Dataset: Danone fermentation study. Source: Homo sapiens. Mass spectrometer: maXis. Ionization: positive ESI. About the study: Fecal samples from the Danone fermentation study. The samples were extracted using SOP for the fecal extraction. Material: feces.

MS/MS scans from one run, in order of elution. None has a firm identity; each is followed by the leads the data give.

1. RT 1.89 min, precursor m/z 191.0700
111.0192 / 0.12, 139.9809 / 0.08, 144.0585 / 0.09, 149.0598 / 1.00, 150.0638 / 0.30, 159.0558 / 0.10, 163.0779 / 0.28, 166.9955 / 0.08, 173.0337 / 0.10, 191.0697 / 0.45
Best ion formula, uncertain: C11H11O3+. Confidence 0.79.
Peaks: 191.0697: C11H11O3+ (precursor); 149.0598: C9H9O2+ (loss of C2H2O)
Chance of each structure for C11H10O3 [M+H]+: 2H-chromen-5-yl acetate, CC(=O)Oc1cccc2c1C=CCO2 (11%); 4H-chromen-5-yl acetate, CC(=O)Oc1cccc2c1CC=CO2 (6%); not listed (83%)

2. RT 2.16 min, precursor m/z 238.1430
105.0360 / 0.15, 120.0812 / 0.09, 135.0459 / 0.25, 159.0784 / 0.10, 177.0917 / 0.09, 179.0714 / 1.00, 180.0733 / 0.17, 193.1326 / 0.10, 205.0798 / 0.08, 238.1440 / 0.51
Low-mass fragments fit 120.0812 C8H10N+.

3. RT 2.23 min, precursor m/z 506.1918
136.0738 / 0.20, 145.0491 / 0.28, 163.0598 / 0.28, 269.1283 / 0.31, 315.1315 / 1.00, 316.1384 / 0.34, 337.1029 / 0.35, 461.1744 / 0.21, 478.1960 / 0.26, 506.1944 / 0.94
Candidate ion formulas, none certain: C27H28N3O7+ 0.79. The first would be C27H27N3O7 as [M+H]+. If C27H28N3O7+: fragment formulas: 478.1960 C26H28N3O6+, 337.1029 C15H17N2O7+, 269.1283 C16H17N2O2+, 163.0598 C6H11O5+, 145.0491 C6H9O4+. Losses from the precursor: CO to 478.1960.

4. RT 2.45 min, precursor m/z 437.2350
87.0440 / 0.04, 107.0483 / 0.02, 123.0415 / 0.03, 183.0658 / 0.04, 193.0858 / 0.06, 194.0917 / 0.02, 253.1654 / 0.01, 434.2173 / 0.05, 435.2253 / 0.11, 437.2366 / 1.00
Composition C18H38NaO10+; not identified further. Another ion of the same compound would help confirm this.

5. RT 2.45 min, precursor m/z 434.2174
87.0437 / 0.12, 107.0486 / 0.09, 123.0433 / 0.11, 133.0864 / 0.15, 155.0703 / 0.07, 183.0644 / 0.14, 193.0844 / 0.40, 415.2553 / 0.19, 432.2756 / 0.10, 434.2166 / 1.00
Low-mass fragments fit 155.0703 C8H11O3+, 87.0437 C4H7O2+.

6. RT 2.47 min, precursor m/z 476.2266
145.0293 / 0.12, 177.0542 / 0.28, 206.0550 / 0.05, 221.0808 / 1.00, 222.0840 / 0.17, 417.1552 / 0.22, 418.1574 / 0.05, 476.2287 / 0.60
Best ion formula, uncertain: C25H34NO8+. Confidence 0.62.
Peaks: 476.2287: C25H34NO8+ (precursor); 417.1552: C22H25O8+ (loss of C3H9N); 221.0808: C12H13O4+; 177.0542: C10H9O3+

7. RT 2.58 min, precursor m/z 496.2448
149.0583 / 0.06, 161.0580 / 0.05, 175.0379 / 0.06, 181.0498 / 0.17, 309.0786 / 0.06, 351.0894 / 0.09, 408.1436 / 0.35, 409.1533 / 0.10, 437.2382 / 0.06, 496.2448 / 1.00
Ion C27H34N3O6+, likely [M+H]+ of C27H33N3O6; structure open. A better scan would help confirm this. Confidence 0.90.
Peaks: 496.2448: C27H34N3O6+ (precursor); 408.1436: C23H22NO6+ (loss of C4H12N2); 181.0498: C9H9O4+; 175.0379: C10H7O3+; 161.0580: C8H7N3O+•; 149.0583: C7H7N3O+•
Chance of each structure for C27H33N3O6 [M+H]+: COc1ccc2cc1Oc1cc(cc(OC)c1O)C=CC(=O)NCCCCNCCCNC(=O)C=C2 (6%); COc1cc2ccc1Oc1cc(cc(OC)c1O)C=CC(=O)NCCCCNCCCNC(=O)C=C2 (in silico) (4%); COc1c2ccc(c1OC)Oc1cc(ccc1O)C=CC(=O)NCCCNCCCCNC(=O)C=C2 (3%); not listed (87%)

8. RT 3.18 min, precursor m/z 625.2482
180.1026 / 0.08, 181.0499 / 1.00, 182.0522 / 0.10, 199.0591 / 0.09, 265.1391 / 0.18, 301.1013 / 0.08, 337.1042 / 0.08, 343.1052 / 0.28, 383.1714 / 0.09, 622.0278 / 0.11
Best ion formula, uncertain: C30H41O14+. A better scan would help confirm this. Confidence 0.81.
Peaks: 301.1013: C24H13+; 199.0591: C9H11O5+; 181.0499: C9H9O4+
Chance of each structure for C30H40O14 [M+H]+: COc1cc(C(=O)OCC2OC(OC3CC4(C)COC(C)(C3)C4(O)C=CC(C)=CC(=O)O)C(O)C(O)C2O)cc(OC)c1O (14%); not listed (86%)

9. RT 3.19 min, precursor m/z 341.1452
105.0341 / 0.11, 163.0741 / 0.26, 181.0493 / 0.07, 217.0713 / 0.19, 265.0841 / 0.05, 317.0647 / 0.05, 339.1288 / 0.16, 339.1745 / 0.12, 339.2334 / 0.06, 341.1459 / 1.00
Best ion formula, uncertain: C17H22N2NaO4+. Another ion of the same compound would help confirm this.

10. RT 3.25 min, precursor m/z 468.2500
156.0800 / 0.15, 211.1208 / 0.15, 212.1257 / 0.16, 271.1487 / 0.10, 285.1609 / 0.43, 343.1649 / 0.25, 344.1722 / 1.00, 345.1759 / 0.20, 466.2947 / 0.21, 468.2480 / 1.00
Best ion formula, uncertain: C26H34N3O5+. Possibly formed in the source. Confidence 0.86.
Peaks: 468.2480: C26H34N3O5+ (precursor); 344.1722: C19H24N2O4+•; 343.1649: C19H23N2O4+; 271.1487: C21H19+; 211.1208: C11H17NO3+•; 156.0800: C11H10N+

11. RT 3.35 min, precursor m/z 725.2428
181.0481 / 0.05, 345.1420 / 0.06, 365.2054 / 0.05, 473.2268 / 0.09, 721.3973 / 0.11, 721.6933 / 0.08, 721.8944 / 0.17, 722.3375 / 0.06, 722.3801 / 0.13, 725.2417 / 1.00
No annotation.

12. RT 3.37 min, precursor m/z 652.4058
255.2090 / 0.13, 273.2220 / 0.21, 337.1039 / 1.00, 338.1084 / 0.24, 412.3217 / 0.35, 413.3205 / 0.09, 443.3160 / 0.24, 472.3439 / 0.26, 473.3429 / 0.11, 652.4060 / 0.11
Losses from the precursor: C6H12O6 to 472.3439.

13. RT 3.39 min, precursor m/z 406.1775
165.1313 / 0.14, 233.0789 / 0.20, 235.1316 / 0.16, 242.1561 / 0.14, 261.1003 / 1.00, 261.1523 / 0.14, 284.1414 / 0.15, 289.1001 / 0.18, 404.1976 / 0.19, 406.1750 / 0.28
No confident match or formula.

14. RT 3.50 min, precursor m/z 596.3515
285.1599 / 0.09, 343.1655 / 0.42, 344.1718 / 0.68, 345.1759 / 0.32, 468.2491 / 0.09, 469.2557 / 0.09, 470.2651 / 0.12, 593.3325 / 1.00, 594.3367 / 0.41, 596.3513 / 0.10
Best ion formula, uncertain: C33H47N4O6+. What was isolated is the M+1 isotope of that ion. Confidence 0.65.

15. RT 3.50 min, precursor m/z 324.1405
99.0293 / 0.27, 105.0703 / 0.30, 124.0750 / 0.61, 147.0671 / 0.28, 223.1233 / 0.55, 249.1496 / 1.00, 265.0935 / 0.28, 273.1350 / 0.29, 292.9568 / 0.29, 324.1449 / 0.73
Low-mass fragments fit 105.0703 C8H9+.

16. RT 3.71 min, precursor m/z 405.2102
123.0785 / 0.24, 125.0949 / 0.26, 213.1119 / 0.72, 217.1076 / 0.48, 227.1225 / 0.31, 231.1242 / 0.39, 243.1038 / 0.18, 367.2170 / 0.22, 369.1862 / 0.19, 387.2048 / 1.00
Best ion formula, uncertain: C19H33O9+. A better scan would help confirm this.

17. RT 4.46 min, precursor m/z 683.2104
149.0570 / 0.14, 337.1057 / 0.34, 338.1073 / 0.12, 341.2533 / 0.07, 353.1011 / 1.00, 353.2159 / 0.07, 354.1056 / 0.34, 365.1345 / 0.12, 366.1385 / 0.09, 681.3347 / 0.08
Best ion formula, uncertain: C36H36NaO12+. A better scan would help confirm this. Confidence 0.79.
Peaks: 365.1345: C20H22NaO5+; 353.1011: C20H17O6+; 337.1057: C20H17O5+; 149.0570: C7H10NaO2+

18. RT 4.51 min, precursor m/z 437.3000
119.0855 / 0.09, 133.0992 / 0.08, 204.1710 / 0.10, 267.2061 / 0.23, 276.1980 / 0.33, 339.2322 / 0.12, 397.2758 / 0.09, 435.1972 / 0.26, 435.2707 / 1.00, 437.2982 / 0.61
Low-mass fragments fit 119.0855 C9H11+.

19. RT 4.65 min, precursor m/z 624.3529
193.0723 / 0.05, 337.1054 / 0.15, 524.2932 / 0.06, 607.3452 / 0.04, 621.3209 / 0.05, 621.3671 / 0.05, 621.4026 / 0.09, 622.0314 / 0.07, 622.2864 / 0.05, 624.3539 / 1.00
Unknown.

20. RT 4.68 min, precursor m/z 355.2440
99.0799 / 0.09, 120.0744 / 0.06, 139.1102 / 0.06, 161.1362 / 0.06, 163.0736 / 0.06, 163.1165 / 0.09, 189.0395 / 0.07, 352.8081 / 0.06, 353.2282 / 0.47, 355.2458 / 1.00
Best ion formula, uncertain: C18H36NaO5+. Another ion of the same compound would help confirm this.

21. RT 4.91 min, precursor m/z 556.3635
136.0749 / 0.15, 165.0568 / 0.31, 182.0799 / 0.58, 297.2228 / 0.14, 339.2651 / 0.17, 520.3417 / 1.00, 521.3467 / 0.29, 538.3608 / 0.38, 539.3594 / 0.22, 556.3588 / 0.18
Ion C33H50NO6+, likely [M+H]+ of C33H49NO6; structure open. Class: Steroids and steroid derivatives. Confidence 0.81.
Peaks: 556.3588: C33H50NO6+ (precursor); 539.3594: C33H49NO5+•; 520.3417: C33H46NO4+ (loss of 2 H2O); 182.0799: C9H12NO3+; 165.0568: C12H7N+•; 136.0749: C8H10NO+
Chance of each structure for C33H49NO6 [M+H]+: Tyr-DCA, CC(CCC(=O)NC(Cc1ccc(O)cc1)C(=O)O)C1CCC2C3CCC4CC(O)CCC4(C)C3CC(O)C12C (18%); CC(CCC(=O)NC(Cc1ccccc1O)C(=O)O)C1CCC2C3CCC4CC(O)CCC4(C)C3CC(O)C12C (in silico) (8%); Tyr-CDCA, CC(CCC(=O)NC(Cc1ccc(O)cc1)C(=O)O)C1CCC2C3C(O)CC4CC(O)CCC4(C)C3CCC12C (7%); not listed (67%)

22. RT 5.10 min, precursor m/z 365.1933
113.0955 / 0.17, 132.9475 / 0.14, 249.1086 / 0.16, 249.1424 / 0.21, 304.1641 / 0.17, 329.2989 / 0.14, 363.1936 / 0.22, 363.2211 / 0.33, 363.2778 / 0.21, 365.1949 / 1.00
Best ion formula, uncertain: C18H30NaO6+. Another ion of the same compound would help confirm this.

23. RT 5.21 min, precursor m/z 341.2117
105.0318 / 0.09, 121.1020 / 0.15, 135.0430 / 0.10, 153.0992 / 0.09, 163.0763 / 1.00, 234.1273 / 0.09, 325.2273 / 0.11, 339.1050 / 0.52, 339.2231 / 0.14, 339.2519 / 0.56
Best ion formula, uncertain: C22H29O3+. A better scan would help confirm this.

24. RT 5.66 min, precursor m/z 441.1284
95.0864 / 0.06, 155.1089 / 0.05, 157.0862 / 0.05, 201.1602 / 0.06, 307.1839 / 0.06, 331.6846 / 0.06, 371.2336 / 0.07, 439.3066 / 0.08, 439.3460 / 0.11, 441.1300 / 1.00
Low-mass fragments fit 157.0862 C8H13O3+.

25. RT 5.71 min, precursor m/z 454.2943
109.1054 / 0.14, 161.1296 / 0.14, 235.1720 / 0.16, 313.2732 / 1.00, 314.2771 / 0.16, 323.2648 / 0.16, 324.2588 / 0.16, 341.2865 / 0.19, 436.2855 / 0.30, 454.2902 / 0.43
Best ion formula, uncertain: C28H40NO4+.

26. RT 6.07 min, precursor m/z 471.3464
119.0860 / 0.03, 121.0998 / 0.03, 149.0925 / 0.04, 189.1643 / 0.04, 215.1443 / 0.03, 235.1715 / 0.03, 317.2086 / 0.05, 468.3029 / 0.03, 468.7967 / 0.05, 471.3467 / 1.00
Composition C30H47O4+; not identified further.

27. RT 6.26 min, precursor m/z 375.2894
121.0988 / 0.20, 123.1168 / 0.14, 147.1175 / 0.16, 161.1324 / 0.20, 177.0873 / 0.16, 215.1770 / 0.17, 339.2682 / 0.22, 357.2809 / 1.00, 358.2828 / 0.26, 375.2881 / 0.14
Composition C24H39O3+; not identified further.

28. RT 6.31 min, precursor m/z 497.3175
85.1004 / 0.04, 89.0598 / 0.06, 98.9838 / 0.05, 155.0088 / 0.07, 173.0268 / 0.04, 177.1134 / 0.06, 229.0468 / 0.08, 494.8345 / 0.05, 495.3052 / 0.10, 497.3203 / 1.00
Low-mass fragments fit 89.0598 C4H9O2+, 85.1004 C6H13+. Often a marker: 89.0598 (polyethylene glycol unit); isomers are possible.

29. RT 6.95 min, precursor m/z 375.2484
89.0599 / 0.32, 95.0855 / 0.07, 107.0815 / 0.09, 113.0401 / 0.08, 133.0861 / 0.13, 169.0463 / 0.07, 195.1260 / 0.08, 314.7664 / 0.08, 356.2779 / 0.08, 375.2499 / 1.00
Best ion formula, uncertain: C18H35N2O6+. Confidence 0.60.
Peaks: 375.2499: C18H35N2O6+ (precursor); 133.0861: C6H13O3+; 107.0815: C3H11N2O2+; 95.0855: C7H11+; 89.0599: C4H9O2+

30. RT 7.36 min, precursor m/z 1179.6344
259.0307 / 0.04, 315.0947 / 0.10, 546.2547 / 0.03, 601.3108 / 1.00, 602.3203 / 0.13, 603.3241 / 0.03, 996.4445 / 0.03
Composition C56H102NaO20P2+; not identified further. Another ion of the same compound would help confirm this. Much of the strong signal is not assigned to this ion.

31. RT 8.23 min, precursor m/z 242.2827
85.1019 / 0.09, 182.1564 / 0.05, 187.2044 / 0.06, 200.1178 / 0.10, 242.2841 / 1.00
Best ion formula, uncertain: C16H36N+. A better scan would help confirm this.

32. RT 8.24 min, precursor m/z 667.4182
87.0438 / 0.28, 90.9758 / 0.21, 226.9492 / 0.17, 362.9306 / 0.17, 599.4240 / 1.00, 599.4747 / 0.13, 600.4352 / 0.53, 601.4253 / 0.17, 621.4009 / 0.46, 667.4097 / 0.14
Best ion formula, uncertain: C38H60NaO8+. A better scan would help confirm this.

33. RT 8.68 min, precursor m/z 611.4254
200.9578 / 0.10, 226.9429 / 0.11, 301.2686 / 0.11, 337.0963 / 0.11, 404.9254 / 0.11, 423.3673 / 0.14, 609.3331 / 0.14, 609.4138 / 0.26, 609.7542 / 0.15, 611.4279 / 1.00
Best ion formula, uncertain: C36H60NaO6+. A better scan would help confirm this.

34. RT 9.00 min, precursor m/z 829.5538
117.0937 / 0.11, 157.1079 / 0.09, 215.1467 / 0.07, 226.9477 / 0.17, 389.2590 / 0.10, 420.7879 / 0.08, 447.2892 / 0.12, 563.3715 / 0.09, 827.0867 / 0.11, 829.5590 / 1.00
Low-mass fragments fit 157.1079 C6H13N4O+.
